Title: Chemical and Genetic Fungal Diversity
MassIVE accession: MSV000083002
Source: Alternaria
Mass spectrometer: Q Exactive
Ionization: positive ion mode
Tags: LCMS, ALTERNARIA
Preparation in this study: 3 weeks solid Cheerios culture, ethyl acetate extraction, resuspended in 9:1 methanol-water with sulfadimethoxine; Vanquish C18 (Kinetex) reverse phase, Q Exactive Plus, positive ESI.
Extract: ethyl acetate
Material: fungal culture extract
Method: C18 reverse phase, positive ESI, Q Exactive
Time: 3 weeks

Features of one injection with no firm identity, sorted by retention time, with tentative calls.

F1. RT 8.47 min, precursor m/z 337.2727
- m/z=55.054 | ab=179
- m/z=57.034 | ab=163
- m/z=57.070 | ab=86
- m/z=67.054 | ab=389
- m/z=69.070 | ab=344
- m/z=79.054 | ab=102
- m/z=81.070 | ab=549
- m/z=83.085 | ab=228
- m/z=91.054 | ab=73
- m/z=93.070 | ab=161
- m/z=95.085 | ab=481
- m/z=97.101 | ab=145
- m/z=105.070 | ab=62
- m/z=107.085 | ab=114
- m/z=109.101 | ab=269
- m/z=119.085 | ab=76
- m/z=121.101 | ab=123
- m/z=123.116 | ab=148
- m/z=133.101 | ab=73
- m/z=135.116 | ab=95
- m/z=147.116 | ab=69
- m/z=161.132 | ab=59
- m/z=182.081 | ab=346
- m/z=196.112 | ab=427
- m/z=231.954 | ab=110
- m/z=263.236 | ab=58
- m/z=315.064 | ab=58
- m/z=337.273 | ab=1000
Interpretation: Probably MG 18:2, C21H38O4, as [M+H-H2O]+.
Peak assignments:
  337.273: C21H37O3+ precursor
  263.236: C18H31O+ (loss of C3H6O2)
  161.132: C12H17+ (loss of C9H20O3)
  147.116: C11H15+ (loss of C10H22O3)
  135.116: C10H15+
  133.101: C10H13+
  123.116: C9H15+
  121.101: C9H13+
  119.085: C9H11+
  109.101: C8H13+
  107.085: C8H11+
  105.070: C8H9+
  97.101: C7H13+
  95.085: C7H11+
  93.070: C7H9+
  91.054: C7H7+
  83.085: C6H11+
  81.070: C6H9+
  79.054: C6H7+
  69.070: C5H9+
  67.054: C5H7+
  57.070: C4H9+
  57.034: C3H5O+
  55.054: C4H7+

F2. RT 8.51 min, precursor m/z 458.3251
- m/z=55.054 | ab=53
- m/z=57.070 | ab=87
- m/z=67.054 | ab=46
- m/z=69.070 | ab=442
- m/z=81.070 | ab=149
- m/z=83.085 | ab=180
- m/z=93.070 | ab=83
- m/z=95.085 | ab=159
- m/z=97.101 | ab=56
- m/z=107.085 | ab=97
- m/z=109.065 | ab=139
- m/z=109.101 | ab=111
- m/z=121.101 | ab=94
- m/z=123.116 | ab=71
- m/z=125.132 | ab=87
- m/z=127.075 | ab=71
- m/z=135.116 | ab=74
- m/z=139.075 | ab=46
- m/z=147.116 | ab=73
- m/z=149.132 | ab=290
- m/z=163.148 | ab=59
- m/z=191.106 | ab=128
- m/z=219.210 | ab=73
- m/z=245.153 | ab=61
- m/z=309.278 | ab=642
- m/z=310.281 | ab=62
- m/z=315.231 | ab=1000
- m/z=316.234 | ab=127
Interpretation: [M+NH4]+ of C28H40O4; best candidate, uncertain: Jiangxienone, CC(C)C(C)C=CC(C)C1CCC2C(=CC(=O)OC3(C)CCC=CC3=O)C(=O)CCC21C.
Peak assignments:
  315.231: C21H31O2+ (loss of C7H13NO2)
  309.278: C20H37O2+ (loss of C8H7NO2)
  245.153: C16H21O2+
  219.210: C16H27+
  191.106: C12H15O2+
  163.148: C12H19+
  149.132: C11H17+
  147.116: C11H15+
  139.075: C8H11O2+
  135.116: C10H15+
  127.075: C7H11O2+
  125.132: C9H17+
  123.116: C9H15+
  121.101: C9H13+
  109.101: C8H13+
  109.065: C7H9O+
  107.085: C8H11+
  97.101: C7H13+
  95.085: C7H11+
  93.070: C7H9+
  83.085: C6H11+
  81.070: C6H9+
  69.070: C5H9+
  67.054: C5H7+
  57.070: C4H9+
  55.054: C4H7+
Ranked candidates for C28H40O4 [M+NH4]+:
  Jiangxienone, CC(C)C(C)C=CC(C)C1CCC2C(=CC(=O)OC3(C)CCC=CC3=O)C(=O)CCC21C 0.59
  something else 0.41

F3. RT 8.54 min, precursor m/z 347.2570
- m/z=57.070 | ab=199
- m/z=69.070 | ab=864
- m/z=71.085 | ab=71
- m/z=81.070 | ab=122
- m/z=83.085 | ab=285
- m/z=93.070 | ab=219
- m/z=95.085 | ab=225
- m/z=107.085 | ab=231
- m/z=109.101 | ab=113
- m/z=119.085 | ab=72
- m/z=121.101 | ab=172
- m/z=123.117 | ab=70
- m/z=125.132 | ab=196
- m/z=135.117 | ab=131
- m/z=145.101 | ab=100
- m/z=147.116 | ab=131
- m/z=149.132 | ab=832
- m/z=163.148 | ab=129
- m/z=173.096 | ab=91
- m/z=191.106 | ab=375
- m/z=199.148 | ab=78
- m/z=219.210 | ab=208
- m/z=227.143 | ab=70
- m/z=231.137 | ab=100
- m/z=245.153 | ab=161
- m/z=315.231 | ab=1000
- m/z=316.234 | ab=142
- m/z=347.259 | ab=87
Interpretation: C22H35O3+; most likely C22H34O3 as [M+H]+. No structure assigned.
Peak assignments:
  347.259: C22H35O3+ precursor
  315.231: C21H31O2+ (loss of CH4O)
  245.153: C16H21O2+ (loss of C6H14O)
  231.137: C15H19O2+ (loss of C7H16O)
  219.210: C16H27+ (loss of C6H8O3)
  199.148: C15H19+ (loss of C7H16O3)
  191.106: C12H15O2+ (loss of C10H20O)
  173.096: C12H13O+ (loss of C10H22O2)
  163.148: C12H19+ (loss of C10H16O3)
  149.132: C11H17+ (loss of C11H18O3)
  147.116: C11H15+
  145.101: C11H13+
  135.117: C10H15+
  125.132: C9H17+
  123.117: C9H15+
  121.101: C9H13+
  119.085: C9H11+
  109.101: C8H13+
  107.085: C8H11+
  95.085: C7H11+
  93.070: C7H9+
  83.085: C6H11+
  81.070: C6H9+
  71.085: C5H11+
  69.070: C5H9+
  57.070: C4H9+
Ranked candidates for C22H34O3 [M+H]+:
  Volemolide, COC12CCC3(C)C(CCC3C(C)C=CC(C)C(C)C)C1=CC(=O)O2 0.43
  COC(=O)C1=CC(=O)CCC2(C)C1CCC2C(C)C=CC(C)C(C)C 0.06
  Demethylincisterol A5, CC(=CC(C)C1CCC2C3=CC(=O)OC3(O)CCC21C)C(C)C(C)C 0.04
  something else 0.47

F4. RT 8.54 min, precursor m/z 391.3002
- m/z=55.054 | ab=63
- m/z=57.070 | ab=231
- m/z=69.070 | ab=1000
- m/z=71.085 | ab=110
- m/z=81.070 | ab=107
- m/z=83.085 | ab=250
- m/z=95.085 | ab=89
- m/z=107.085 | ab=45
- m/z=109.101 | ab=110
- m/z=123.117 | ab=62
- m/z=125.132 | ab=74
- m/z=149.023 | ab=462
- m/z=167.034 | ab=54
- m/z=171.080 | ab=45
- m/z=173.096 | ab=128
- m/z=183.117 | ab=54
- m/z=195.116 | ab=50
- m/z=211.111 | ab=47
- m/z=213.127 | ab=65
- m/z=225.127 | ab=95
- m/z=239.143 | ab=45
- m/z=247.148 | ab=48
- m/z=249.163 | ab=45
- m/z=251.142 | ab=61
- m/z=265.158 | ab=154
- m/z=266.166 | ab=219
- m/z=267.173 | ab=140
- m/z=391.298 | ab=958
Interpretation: Small ions: 125.132 C9H17+, 123.117 C9H15+, 109.101 C8H13+, 95.085 C7H11+, 83.085 C6H11+, 81.070 C6H9+, 71.085 C5H11+, 69.070 C5H9+, 57.070 C4H9+, 55.054 C4H7+. No formula scored well. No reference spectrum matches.

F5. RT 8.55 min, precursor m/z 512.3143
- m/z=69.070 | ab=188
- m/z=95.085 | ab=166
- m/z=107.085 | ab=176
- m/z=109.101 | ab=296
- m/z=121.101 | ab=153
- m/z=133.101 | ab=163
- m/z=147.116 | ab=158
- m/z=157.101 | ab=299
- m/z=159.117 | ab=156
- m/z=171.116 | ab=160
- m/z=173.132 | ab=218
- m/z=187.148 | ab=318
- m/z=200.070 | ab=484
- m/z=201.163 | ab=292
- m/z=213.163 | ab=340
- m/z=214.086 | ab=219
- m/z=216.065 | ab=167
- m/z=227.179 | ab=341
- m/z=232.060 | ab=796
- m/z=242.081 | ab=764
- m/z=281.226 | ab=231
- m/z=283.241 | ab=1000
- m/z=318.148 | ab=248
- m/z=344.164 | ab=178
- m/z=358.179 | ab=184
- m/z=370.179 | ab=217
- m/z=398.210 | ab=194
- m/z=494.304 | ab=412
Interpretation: Best ion formula, uncertain: C34H42NO3+.
Peak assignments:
  494.304: C34H40NO2+ (loss of H2O)
  398.210: C27H28NO2+ (loss of C7H14O)
  370.179: C25H24NO2+ (loss of C9H18O)
  358.179: C24H24NO2+ (loss of C10H18O)
  344.164: C23H22NO2+ (loss of C11H20O)
  318.148: C21H20NO2+ (loss of C13H22O)
  283.241: C21H31+
  281.226: C21H29+
  242.081: C14H12NO3+
  227.179: C17H23+
  216.065: C12H10NO3+
  214.086: C13H12NO2+
  213.163: C16H21+
  201.163: C15H21+
  200.070: C12H10NO2+
  187.148: C14H19+
  173.132: C13H17+
  171.116: C13H15+
  159.117: C12H15+
  157.101: C12H13+
  147.116: C11H15+
  133.101: C10H13+
  121.101: C9H13+
  109.101: C8H13+
  107.085: C8H11+
  95.085: C7H11+
  69.070: C5H9+

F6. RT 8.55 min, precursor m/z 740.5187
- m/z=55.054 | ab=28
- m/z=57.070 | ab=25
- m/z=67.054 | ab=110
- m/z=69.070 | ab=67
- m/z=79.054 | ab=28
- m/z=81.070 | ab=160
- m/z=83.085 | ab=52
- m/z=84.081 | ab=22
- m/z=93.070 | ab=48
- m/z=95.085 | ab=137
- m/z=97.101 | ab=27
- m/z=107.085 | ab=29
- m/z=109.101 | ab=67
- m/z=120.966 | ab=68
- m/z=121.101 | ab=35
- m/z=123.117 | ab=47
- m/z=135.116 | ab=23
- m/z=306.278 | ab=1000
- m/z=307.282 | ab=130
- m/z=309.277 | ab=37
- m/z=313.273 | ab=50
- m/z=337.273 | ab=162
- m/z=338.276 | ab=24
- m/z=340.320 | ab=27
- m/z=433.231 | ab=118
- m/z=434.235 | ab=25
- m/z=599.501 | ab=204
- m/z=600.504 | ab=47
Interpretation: C41H75NO8P+; most likely C41H74NO8P as [M+H]+. No structure assigned. Likely class: Glycerophospholipids.
Peak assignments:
  599.501: C39H67O4+ (loss of C2H8NO4P)
  337.273: C21H37O3+
  313.273: C19H37O3+
  306.278: C20H36NO+
  123.117: C9H15+
  109.101: C8H13+
  95.085: C7H11+
  93.070: C7H9+
  83.085: C6H11+
  81.070: C6H9+
  69.070: C5H9+
  67.054: C5H7+
Ranked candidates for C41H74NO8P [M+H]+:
  LNAPE 18:2/N-18:2, CCCCCC=CCC=CCCCCCCCC(=O)NCCOP(=O)(O)OCC(O)COC(=O)CCCCCCCC=CCC=CCCCCC 0.30
  something else 0.70

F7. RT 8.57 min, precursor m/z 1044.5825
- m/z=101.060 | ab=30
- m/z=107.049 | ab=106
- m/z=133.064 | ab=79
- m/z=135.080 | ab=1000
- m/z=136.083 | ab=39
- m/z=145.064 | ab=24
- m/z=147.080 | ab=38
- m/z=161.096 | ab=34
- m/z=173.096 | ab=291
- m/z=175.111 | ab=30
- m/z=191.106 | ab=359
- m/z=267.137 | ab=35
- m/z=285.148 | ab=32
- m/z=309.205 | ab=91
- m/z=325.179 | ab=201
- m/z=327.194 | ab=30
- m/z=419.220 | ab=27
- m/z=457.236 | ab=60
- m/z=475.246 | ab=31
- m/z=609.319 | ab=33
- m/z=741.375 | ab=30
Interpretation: C63H82NO12+; most likely C63H78O12 as [M+NH4]+. No structure assigned.
Peak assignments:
  457.236: C30H33O4+
  325.179: C21H25O3+
  309.205: C18H29O4+
  191.106: C12H15O2+
  173.096: C12H13O+
  135.080: C9H11O+
  133.064: C9H9O+
  107.049: C7H7O+

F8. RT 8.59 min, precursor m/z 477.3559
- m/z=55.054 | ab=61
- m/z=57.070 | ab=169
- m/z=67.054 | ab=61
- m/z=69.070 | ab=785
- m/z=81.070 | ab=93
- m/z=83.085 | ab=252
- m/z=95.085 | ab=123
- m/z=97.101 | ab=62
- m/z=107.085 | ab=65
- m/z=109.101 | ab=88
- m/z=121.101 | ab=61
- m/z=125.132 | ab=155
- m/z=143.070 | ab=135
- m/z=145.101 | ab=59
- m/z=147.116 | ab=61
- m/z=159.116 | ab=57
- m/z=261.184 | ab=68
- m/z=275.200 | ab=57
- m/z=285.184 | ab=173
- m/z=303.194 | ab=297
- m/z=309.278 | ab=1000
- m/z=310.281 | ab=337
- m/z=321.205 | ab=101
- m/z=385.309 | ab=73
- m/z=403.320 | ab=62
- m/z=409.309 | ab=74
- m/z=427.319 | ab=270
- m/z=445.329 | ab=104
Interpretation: C29H49O5+; most likely C29H48O5 as [M+H]+. No structure assigned. Likely class: Steroids and steroid derivatives.
Peak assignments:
  445.329: C28H45O4+ (loss of CH4O)
  427.319: C28H43O3+ (loss of CH6O2)
  409.309: C28H41O2+ (loss of CH8O3)
  403.320: C26H43O3+ (loss of C3H6O2)
  385.309: C26H41O2+ (loss of C3H8O3)
  321.205: C19H29O4+ (loss of C10H20O)
  309.278: C20H37O2+ (loss of C9H12O3)
  303.194: C19H27O3+ (loss of C10H22O2)
  275.200: C18H27O2+
  261.184: C17H25O2+
  159.116: C12H15+
  147.116: C11H15+
  145.101: C11H13+
  143.070: C7H11O3+
  125.132: C9H17+
  121.101: C9H13+
  109.101: C8H13+
  107.085: C8H11+
  97.101: C7H13+
  95.085: C7H11+
  83.085: C6H11+
  81.070: C6H9+
  69.070: C5H9+
  67.054: C5H7+
  57.070: C4H9+
  55.054: C4H7+

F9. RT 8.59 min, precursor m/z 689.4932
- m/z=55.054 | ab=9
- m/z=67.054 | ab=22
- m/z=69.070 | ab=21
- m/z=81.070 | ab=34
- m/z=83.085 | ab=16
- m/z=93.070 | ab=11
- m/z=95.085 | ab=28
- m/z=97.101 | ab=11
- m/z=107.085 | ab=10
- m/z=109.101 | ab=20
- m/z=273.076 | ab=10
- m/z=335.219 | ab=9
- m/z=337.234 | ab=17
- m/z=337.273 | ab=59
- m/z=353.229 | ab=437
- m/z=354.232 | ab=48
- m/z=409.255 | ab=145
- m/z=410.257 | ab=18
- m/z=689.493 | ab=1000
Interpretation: Best ion formula, uncertain: C39H70NaO8+. This ion alone may not settle the call.
Peak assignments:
  689.493: C39H70NaO8+ precursor
  409.255: C21H38NaO6+
  353.229: C18H34NaO5+
  337.273: C21H37O3+
  109.101: C8H13+
  95.085: C7H11+
  81.070: C6H9+
  69.070: C5H9+
  67.054: C5H7+

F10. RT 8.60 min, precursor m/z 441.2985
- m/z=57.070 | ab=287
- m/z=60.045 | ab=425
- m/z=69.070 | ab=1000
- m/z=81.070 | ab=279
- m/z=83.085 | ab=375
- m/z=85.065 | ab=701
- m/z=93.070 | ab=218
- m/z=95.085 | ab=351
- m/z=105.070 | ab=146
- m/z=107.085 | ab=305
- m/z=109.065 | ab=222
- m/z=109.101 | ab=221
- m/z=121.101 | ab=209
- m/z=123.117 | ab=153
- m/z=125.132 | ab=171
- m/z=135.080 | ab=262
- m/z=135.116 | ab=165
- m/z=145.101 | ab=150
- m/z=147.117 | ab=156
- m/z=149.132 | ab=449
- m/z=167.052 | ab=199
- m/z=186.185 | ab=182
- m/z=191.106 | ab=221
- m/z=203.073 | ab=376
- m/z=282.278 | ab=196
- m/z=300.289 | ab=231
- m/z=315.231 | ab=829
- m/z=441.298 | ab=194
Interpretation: C28H41O4+; most likely C28H40O4 as [M+H]+. No structure assigned.
Peak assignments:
  441.298: C28H41O4+ precursor
  315.231: C21H31O2+ (loss of C7H10O2)
  191.106: C12H15O2+
  149.132: C11H17+
  147.117: C11H15+
  145.101: C11H13+
  135.116: C10H15+
  135.080: C9H11O+
  125.132: C9H17+
  123.117: C9H15+
  121.101: C9H13+
  109.101: C8H13+
  109.065: C7H9O+
  107.085: C8H11+
  105.070: C8H9+
  95.085: C7H11+
  93.070: C7H9+
  85.065: C5H9O+
  83.085: C6H11+
  81.070: C6H9+
  69.070: C5H9+
  57.070: C4H9+
Ranked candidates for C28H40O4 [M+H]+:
  Jiangxienone, CC(C)C(C)C=CC(C)C1CCC2C(=CC(=O)OC3(C)CCC=CC3=O)C(=O)CCC21C 0.16
  something else 0.84

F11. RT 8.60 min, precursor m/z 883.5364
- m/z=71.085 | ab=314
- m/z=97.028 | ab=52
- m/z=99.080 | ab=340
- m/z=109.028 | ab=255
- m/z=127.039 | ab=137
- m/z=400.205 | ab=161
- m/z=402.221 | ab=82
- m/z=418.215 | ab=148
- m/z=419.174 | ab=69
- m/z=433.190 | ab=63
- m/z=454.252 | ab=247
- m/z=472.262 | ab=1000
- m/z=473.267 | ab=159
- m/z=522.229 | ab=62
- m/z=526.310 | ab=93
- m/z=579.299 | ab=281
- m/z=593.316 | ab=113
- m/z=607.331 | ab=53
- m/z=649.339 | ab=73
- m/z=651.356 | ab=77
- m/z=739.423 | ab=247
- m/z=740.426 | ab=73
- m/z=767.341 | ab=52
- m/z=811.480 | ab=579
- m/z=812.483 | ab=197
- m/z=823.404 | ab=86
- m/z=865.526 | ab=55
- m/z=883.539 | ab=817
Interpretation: Small ions: 127.039 C6H7O3+, 109.028 C6H5O2+, 99.080 C6H11O+, 97.028 C5H5O2+, 71.085 C5H11+. No formula scored well. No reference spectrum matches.

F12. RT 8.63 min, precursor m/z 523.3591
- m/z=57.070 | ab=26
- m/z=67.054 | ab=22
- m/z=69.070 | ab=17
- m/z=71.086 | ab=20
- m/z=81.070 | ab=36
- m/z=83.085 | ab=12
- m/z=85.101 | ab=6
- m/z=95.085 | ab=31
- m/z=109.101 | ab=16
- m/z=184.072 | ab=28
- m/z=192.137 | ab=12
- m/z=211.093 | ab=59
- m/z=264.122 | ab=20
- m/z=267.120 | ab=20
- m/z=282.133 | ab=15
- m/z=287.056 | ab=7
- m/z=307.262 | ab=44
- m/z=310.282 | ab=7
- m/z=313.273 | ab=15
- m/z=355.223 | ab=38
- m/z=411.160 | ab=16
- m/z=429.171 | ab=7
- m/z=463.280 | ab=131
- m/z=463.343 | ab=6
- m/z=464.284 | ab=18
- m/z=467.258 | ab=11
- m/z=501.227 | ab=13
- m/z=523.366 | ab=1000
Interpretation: Small ions: 109.101 C8H13+, 95.085 C7H11+, 83.085 C6H11+, 81.070 C6H9+, 71.086 C5H11+, 69.070 C5H9+, 67.054 C5H7+, 57.070 C4H9+. No formula scored well. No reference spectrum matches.

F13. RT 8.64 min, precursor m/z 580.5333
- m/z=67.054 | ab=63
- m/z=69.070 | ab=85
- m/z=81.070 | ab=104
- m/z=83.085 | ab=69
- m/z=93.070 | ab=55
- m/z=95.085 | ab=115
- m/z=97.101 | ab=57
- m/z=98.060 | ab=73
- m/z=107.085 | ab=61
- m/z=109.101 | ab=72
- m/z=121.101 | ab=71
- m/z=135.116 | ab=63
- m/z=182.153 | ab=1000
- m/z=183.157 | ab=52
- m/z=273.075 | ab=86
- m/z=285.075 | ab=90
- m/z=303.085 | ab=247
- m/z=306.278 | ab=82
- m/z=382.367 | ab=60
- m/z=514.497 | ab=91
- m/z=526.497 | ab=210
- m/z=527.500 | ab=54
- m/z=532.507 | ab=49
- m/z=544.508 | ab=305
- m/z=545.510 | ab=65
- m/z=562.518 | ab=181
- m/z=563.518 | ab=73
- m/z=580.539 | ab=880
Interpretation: Small ions: 135.116 C10H15+, 121.101 C9H13+, 109.101 C8H13+, 107.085 C8H11+, 98.060 C5H8NO+, 97.101 C7H13+, 95.085 C7H11+, 93.070 C7H9+, 83.085 C6H11+, 81.070 C6H9+, 69.070 C5H9+, 67.054 C5H7+. No formula scored well. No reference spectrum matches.

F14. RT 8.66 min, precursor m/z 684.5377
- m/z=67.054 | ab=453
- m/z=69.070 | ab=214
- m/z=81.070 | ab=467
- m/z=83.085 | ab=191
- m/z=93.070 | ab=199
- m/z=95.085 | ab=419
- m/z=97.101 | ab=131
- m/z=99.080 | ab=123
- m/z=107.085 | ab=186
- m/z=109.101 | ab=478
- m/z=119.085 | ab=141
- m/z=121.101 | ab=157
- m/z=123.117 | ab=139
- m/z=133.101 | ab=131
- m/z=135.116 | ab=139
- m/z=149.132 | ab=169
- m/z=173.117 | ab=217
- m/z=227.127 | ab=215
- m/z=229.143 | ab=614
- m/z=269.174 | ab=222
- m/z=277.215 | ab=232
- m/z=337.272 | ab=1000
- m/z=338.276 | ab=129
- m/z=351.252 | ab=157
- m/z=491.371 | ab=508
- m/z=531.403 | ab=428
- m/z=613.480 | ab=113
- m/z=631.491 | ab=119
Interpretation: Best ion formula, uncertain: C39H74NO8+. This scan alone may not settle the call.
Peak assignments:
  631.491: C39H67O6+ (loss of 2 H2O + NH3)
  613.480: C39H65O5+ (loss of H9NO3)
  351.252: C21H35O4+
  337.272: C21H37O3+
  277.215: C18H29O2+
  269.174: C15H25O4+
  229.143: C12H21O4+
  227.127: C12H19O4+
  173.117: C9H17O3+
  149.132: C11H17+
  135.116: C10H15+
  133.101: C10H13+
  123.117: C9H15+
  121.101: C9H13+
  119.085: C9H11+
  109.101: C8H13+
  107.085: C8H11+
  99.080: C6H11O+
  97.101: C7H13+
  95.085: C7H11+
  93.070: C7H9+
  83.085: C6H11+
  81.070: C6H9+
  69.070: C5H9+
  67.054: C5H7+

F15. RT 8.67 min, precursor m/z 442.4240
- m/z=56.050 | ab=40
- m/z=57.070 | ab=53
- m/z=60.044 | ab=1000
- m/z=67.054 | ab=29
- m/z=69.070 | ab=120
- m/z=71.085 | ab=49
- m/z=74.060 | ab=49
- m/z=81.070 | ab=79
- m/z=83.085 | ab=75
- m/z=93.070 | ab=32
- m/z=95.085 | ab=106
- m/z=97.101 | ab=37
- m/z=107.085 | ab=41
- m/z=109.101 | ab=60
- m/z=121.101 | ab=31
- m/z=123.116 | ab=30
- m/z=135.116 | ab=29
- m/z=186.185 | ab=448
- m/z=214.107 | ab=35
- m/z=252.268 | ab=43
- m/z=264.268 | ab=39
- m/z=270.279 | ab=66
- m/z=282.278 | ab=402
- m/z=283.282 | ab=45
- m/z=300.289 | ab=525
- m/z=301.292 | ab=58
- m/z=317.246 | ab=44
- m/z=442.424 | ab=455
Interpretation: Tentatively the lipid Cer 27:0;O2 (C27H55NO3, [M+H]+).
Peak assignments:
  442.424: C27H56NO3+ precursor
  300.289: C18H38NO2+ (loss of C9H18O)
  282.278: C18H36NO+ (loss of C9H20O2)
  270.279: C17H36NO+ (loss of C10H20O2)
  252.268: C17H34N+ (loss of C10H22O3)
  186.185: C11H24NO+
  109.101: C8H13+
  107.085: C8H11+
  95.085: C7H11+
  83.085: C6H11+
  81.070: C6H9+
  74.060: C3H8NO+
  71.085: C5H11+
  69.070: C5H9+
  60.044: C2H6NO+
  57.070: C4H9+
  56.050: C3H6N+

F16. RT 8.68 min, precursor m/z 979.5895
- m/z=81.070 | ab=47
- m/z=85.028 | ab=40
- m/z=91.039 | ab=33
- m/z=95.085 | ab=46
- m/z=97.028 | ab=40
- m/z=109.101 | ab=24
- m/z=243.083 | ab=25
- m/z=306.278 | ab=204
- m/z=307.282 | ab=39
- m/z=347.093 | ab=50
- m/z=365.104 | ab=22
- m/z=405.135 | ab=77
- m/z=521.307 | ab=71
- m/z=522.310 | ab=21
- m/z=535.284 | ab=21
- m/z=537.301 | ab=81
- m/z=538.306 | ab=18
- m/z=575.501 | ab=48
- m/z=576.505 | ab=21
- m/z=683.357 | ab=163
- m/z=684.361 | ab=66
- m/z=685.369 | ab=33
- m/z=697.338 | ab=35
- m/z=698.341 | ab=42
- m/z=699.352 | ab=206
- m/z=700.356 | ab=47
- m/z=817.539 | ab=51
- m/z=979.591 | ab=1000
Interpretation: Losses from the precursor: C6H10O5 to 817.539. Small ions: 109.101 C8H13+, 97.028 C5H5O2+, 95.085 C7H11+, 91.039 C3H7O3+, 85.028 C4H5O2+, 81.070 C6H9+. No formula scored well. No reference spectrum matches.

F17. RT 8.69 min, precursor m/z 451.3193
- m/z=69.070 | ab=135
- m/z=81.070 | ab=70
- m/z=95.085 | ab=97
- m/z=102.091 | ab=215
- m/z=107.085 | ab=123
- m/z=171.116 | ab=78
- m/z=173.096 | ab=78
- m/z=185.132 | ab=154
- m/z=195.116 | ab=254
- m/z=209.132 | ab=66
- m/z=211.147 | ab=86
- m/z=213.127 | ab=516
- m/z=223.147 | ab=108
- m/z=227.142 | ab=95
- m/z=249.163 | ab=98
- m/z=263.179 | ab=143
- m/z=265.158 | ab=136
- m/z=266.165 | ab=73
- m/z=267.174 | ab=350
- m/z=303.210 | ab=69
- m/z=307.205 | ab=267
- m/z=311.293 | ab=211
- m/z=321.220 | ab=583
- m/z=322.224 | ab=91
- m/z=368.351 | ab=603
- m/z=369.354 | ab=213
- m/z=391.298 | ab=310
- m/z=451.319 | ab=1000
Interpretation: Best ion formula, uncertain: C30H43O3+.
Peak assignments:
  451.319: C30H43O3+ precursor
  391.298: C28H39O+ (loss of C2H4O2)
  321.220: C23H29O+ (loss of C7H14O2)
  307.205: C22H27O+ (loss of C8H16O2)
  303.210: C23H27+ (loss of C7H16O3)
  267.174: C19H23O+ (loss of C11H20O2)
  266.165: C19H22O+•
  265.158: C19H21O+ (loss of C11H22O2)
  263.179: C20H23+ (loss of C10H20O3)
  249.163: C19H21+
  227.142: C16H19O+
  223.147: C17H19+
  213.127: C15H17O+
  211.147: C16H19+
  209.132: C16H17+
  195.116: C15H15+
  185.132: C14H17+
  173.096: C12H13O+
  171.116: C13H15+
  107.085: C8H11+
  95.085: C7H11+
  81.070: C6H9+
  69.070: C5H9+

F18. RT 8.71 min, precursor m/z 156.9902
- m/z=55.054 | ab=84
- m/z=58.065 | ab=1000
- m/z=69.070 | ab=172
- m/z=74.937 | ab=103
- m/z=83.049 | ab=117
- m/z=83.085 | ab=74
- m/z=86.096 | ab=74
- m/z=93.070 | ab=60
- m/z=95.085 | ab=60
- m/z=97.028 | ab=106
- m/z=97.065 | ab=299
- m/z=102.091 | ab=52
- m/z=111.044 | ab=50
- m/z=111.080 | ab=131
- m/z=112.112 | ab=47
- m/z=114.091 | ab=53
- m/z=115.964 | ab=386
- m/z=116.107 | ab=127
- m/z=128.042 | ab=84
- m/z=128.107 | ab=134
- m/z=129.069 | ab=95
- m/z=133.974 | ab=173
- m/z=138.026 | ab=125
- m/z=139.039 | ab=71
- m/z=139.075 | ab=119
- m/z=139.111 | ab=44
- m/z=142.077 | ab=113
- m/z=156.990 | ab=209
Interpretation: No formula scored well. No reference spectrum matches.

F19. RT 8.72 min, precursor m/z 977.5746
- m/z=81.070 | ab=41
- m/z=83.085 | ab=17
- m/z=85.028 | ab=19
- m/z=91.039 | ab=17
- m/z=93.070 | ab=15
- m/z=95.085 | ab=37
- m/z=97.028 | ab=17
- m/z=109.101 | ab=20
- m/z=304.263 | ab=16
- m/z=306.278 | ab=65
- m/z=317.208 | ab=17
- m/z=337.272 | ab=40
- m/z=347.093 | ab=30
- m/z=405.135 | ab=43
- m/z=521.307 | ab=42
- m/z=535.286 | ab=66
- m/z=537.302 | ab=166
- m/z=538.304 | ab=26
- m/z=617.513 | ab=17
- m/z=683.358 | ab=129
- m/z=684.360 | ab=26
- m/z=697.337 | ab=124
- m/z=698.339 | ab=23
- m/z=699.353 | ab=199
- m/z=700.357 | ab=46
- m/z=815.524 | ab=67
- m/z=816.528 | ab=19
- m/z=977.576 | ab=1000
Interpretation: Losses from the precursor: C6H10O5 to 815.524. Small ions: 109.101 C8H13+, 97.028 C5H5O2+, 95.085 C7H11+, 93.070 C7H9+, 91.039 C3H7O3+, 85.028 C4H5O2+, 83.085 C6H11+, 81.070 C6H9+. No formula scored well. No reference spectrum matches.
